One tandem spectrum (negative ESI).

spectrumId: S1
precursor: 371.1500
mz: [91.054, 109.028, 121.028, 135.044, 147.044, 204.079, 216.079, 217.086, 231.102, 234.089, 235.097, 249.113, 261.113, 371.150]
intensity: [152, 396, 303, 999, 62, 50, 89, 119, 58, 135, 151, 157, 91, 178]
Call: Likely formula C21H24O6 ([M-H]-, ion C21H23O6-). CE 27.5.

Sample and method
Source given for the study: Artocarpus heterophyllus
Mass spectrometer: Q Exactive
Data set: Reference metabolome of Artocarpus heterophyllus, several tissues, redundant spectra removed
